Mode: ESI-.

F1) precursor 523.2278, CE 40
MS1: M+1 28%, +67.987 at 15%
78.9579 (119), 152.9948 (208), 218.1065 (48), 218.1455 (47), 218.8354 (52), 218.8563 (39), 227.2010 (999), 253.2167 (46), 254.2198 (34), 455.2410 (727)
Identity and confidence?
Tentatively the lipid LPG 14:0 (C20H41O9P, [M-H+HCOONa]-). This ion alone may not settle the call. Retention time: 513 s.
Peak formulas, by exact mass: 455.2410: C20H40O9P- (loss of CHNaO2) | 253.2167: C16H29O2- | 227.2010: C14H27O2- | 78.9579: O3P-

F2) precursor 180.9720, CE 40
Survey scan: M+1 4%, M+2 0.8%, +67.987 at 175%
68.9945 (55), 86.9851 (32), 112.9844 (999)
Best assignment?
Reads as inorganic or metal-containing ion. Retention time: 501 s.

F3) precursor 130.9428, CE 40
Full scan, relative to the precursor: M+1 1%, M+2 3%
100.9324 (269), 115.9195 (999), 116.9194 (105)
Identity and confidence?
Reads as inorganic or metal-containing ion. Retention time: 493 s.

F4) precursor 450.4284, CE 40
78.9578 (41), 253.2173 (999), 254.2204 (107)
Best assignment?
Tentative formulas, best first: C29H56NO2- (49% of fragment height). The first would be C29H57NO2 as [M-H]-. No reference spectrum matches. The spectrum may be mixed. Retention time: 510 s.

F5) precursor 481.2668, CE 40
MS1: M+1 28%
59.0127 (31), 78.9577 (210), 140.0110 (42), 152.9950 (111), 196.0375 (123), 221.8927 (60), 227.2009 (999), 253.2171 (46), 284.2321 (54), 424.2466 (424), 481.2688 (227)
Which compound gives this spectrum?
Likely formula C21H43N2O8P ([M-H]-, ion C21H42N2O8P-). Retention time: 504 s.
Peak formulas, by exact mass: 481.2688: C21H42N2O8P- precursor | 424.2466: C19H39NO7P- (loss of C2H3NO) | 253.2171: C16H29O2- | 227.2009: C14H27O2- | 196.0375: C5H11NO5P- | 152.9950: C3H6O5P- | 140.0110: C2H7NO4P- | 78.9577: O3P-
Ranked candidates for C21H43N2O8P [M-H]-: CCCCCCCCCCCCCC(=O)OCC(COP(=O)(O)OCCN)OC(=O)NC (in silico) (13%) | CCCCCCCCCCCCCC(=O)OCC(COP(=O)(O)OCCN)OC(=O)CN (in silico) (7%) | not listed (80%)

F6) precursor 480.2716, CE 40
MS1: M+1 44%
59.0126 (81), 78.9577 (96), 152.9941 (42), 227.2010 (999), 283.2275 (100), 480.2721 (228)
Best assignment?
Likely formula C22H44NO8P ([M-H]-, ion C22H43NO8P-). Likely class: Glycerophospholipids. Retention time: 498 s.
Peak formulas, by exact mass: 480.2721: C22H43NO8P- precursor | 283.2275: C17H31O3- | 227.2010: C14H27O2- | 152.9941: C3H6O5P- | 78.9577: O3P- | 59.0126: C2H3O2-

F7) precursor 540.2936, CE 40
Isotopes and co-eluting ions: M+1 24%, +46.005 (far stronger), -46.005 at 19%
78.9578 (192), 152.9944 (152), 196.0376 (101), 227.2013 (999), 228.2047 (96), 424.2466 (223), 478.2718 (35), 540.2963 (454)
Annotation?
Tentative composition C24H47NO10P-. Likely class: Glycerophospholipids. Retention time: 501 s.
Peak formulas, by exact mass: 540.2963: C24H47NO10P- precursor | 424.2466: C19H39NO7P- | 227.2013: C14H27O2- | 196.0376: C5H11NO5P- | 152.9944: C3H6O5P- | 78.9578: O3P-

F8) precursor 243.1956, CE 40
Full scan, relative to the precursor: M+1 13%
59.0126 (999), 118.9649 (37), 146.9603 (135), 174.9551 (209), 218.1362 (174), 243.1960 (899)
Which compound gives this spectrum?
Likely formula C14H28O3 ([M-H]-, ion C14H27O3-). A better scan would help confirm this. Retention time: 495 s.
Peak formulas, by exact mass: 243.1960: C14H27O3- precursor | 59.0126: C2H3O2-
Ranked candidates for C14H28O3 [M-H]-: hydroxytetradecanoate, CCCCCCCCCCCC(O)CC(=O)O (33%) | not listed (67%)

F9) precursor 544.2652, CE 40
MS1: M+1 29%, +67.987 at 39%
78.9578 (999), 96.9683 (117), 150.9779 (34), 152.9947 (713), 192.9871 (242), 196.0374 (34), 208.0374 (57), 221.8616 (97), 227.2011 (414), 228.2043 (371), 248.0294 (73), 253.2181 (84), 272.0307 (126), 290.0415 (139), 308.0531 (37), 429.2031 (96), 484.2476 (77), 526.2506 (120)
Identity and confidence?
Probably LPS 18:1, C24H46NO9P, as [M+Na-2H]-. This ion alone may not settle the call. Retention time: 501 s.
Peak formulas, by exact mass: 526.2506: C24H42NNaO8P- (loss of H2O) | 253.2181: C16H29O2- | 248.0294: C6H12NNaO6P- | 227.2011: C14H27O2- | 192.9871: C3H7NaO6P- | 96.9683: H2O4P- | 78.9578: O3P-

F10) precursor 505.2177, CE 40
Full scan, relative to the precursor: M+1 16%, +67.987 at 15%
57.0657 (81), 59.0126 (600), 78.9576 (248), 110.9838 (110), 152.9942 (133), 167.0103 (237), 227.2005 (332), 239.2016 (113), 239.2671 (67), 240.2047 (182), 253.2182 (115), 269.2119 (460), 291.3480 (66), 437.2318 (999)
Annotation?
Tentative composition C21H39NaO10P-. This ion alone may not settle the call. Retention time: 500 s.
Peak formulas, by exact mass: 269.2119: C16H29O3- | 239.2016: C15H27O2- | 227.2005: C14H27O2- | 78.9576: O3P- | 59.0126: C2H3O2-

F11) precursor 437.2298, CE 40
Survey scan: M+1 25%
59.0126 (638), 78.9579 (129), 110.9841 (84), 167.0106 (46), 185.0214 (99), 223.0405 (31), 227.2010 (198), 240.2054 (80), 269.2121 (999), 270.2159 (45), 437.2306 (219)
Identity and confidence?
Likely formula C20H39O8P ([M-H]-, ion C20H38O8P-). Likely class: Glycerophospholipids. Retention time: 493 s.
Peak formulas, by exact mass: 437.2306: C20H38O8P- precursor | 269.2121: C16H29O3- | 227.2010: C14H27O2- | 185.0214: C4H10O6P- | 167.0106: C4H8O5P- | 110.9841: CH4O4P- | 78.9579: O3P- | 59.0126: C2H3O2-

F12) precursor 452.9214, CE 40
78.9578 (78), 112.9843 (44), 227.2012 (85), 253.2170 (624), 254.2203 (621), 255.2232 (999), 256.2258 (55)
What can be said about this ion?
Reads as inorganic or metal-containing ion. A better scan would help confirm this. The spectrum may be mixed. Retention time: 513 s.

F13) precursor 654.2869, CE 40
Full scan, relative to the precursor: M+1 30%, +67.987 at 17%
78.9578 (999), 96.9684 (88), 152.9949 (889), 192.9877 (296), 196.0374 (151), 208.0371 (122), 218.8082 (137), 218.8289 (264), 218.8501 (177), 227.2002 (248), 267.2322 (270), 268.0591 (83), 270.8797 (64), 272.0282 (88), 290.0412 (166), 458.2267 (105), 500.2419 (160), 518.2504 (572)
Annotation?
Likely formula C24H48NO10P ([M+CF3COO]-, ion C26H48F3NO12P-). Likely class: Glycerophospholipids. This ion alone may not settle the call. Retention time: 500 s.
Peak formulas, by exact mass: 267.2322: C17H31O2- | 227.2002: C14H27O2- | 96.9684: H2O4P- | 78.9578: O3P-

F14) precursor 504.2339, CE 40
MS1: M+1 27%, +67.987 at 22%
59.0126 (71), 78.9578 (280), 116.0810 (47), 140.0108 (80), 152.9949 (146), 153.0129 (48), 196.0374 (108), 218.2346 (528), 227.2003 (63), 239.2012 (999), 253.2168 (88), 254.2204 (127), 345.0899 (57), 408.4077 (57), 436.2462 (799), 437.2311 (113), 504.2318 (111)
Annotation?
Likely formula C21H42NO9P ([M+Na-2H]-, ion C21H40NNaO9P-). Likely class: Glycerophospholipids. This ion alone may not settle the call. Retention time: 500 s.
Peak formulas, by exact mass: 504.2318: C21H40NNaO9P- precursor | 437.2311: C20H38O8P- (loss of CH2NNaO) | 436.2462: C20H39NO7P- (loss of CHNaO2) | 253.2168: C16H29O2- | 239.2012: C15H27O2- | 227.2003: C14H27O2- | 78.9578: O3P- | 59.0126: C2H3O2-

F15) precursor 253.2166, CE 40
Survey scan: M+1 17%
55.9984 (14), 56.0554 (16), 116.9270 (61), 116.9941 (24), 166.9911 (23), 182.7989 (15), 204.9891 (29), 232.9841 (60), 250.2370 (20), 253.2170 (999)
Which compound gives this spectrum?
Tentative composition C16H29O2-. May be an in-source fragment. Retention time: 503 s.

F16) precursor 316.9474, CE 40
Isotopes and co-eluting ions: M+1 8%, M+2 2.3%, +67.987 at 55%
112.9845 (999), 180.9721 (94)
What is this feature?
Tentative composition C13H2O8P-. May be an in-source fragment. Much of the strong signal is not assigned to this ion. Retention time: 502 s.

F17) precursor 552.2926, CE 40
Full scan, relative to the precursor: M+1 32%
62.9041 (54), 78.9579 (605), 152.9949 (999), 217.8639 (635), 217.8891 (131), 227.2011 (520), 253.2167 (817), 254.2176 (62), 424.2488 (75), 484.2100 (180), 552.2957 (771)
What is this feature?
Probably PS 19:0, C25H48NO10P, as [M-H]-. Retention time: 503 s.
Peak formulas, by exact mass: 552.2957: C25H47NO10P- precursor | 253.2167: C16H29O2- | 227.2011: C14H27O2- | 152.9949: C3H6O5P- | 78.9579: O3P-

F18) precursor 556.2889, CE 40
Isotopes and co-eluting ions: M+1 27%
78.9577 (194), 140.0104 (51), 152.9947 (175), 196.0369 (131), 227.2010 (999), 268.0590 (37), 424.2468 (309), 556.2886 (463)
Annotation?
Tentatively the lipid LPS 16:0 (C22H44NO9P, [M+CH3COO]-). This ion alone may not settle the call. Retention time: 502 s.
Peak formulas, by exact mass: 556.2886: C24H47NO11P- precursor | 424.2468: C19H39NO7P- | 227.2010: C14H27O2- | 196.0369: C5H11NO5P- | 152.9947: C3H6O5P- | 140.0104: C2H7NO4P- | 78.9577: O3P-

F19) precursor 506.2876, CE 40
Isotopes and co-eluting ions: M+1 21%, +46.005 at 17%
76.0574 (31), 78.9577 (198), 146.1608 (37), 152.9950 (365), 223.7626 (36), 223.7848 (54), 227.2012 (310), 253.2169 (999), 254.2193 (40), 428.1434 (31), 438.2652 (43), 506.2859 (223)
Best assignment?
Tentative composition C24H45NO8P-. Retention time: 513 s.
Peak formulas, by exact mass: 506.2859: C24H45NO8P- precursor | 253.2169: C16H29O2- | 227.2012: C14H27O2- | 152.9950: C3H6O5P- | 78.9577: O3P-

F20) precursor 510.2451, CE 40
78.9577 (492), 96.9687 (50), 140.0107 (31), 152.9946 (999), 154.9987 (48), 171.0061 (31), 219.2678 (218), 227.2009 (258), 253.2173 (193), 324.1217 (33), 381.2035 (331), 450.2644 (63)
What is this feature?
[M-H]- of C22H42NO10P; a weak lead is CCCCCCCCCCCCCC(=O)OCC(O)COP(=O)(O)OCC(NC(C)=O)C(=O)O or something close to it. Retention time: 511 s.
Peak formulas, by exact mass: 381.2035: C17H34O7P- | 253.2173: C16H29O2- | 227.2009: C14H27O2- | 152.9946: C3H6O5P- | 96.9687: H2O4P- | 78.9577: O3P-
Ranked candidates for C22H42NO10P [M-H]-: CCCCCCCCCCCCCC(=O)OCC(O)COP(=O)(O)OCC(NC(C)=O)C(=O)O (55%) | not listed (45%)

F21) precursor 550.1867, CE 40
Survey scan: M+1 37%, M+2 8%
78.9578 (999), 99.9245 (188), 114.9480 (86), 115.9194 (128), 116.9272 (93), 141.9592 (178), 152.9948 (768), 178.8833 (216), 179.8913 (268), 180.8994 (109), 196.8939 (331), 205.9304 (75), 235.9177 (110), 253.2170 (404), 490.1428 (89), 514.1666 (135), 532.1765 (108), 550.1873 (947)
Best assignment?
Neutral losses: H2O to 532.1765, 2 H2O to 514.1666. Formula: undetermined. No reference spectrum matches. Retention time: 507 s.

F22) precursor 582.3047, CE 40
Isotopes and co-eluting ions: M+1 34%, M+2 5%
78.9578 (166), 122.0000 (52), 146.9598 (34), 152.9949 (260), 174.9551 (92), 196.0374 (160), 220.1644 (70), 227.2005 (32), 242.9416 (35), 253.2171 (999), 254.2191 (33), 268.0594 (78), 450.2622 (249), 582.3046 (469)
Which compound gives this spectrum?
Tentative composition C26H49NO11P-. Retention time: 502 s.
Peak formulas, by exact mass: 582.3046: C26H49NO11P- precursor | 450.2622: C21H41NO7P- | 253.2171: C16H29O2- | 196.0374: C5H11NO5P- | 152.9949: C3H6O5P- | 122.0000: C2H5NO3P- | 78.9578: O3P-

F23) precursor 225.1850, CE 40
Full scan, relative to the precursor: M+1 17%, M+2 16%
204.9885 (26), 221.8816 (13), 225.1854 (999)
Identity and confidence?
Tentative composition C14H25O2-. A better scan would help confirm this. Retention time: 494 s.

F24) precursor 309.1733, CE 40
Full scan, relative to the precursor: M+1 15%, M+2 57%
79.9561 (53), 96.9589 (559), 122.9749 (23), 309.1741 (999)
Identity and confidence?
[M-H]- of C14H30O5S; probably C12-ae1s (tentative), CCCCCCCCCCCCOCCOS(=O)(=O)O or a near isomer. Likely class: Organic sulfuric acids and derivatives. Retention time: 510 s.
Peak formulas, by exact mass: 309.1741: C14H29O5S- precursor | 122.9749: C2H3O4S- | 96.9589: HO4S-
Ranked candidates for C14H30O5S [M-H]-: C12-ae1s (tentative), CCCCCCCCCCCCOCCOS(=O)(=O)O (81%) | not listed (19%)

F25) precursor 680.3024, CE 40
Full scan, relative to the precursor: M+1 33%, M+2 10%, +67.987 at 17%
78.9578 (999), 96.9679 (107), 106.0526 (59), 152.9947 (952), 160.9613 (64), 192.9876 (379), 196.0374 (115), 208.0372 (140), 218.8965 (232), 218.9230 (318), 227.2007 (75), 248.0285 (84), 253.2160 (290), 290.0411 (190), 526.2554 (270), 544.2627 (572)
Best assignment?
Likely formula C27H52NO12P ([M-H+HCOONa]-, ion C28H52NNaO14P-). This ion alone may not settle the call. Retention time: 501 s.
Peak formulas, by exact mass: 253.2160: C16H29O2- | 248.0285: C6H12NNaO6P- | 227.2007: C14H27O2- | 192.9876: C3H7NaO6P- | 160.9613: C2H3NaO5P- | 78.9578: O3P-

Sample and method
Sample origin: Edwardsiella tarda
Instrument: Agilent 6470A
Medium: M9 minimal medium
Time: 5 h
Material: Bacterial cells
Treatment: control (no arginine)
Strain: ATCC 15947
Sample: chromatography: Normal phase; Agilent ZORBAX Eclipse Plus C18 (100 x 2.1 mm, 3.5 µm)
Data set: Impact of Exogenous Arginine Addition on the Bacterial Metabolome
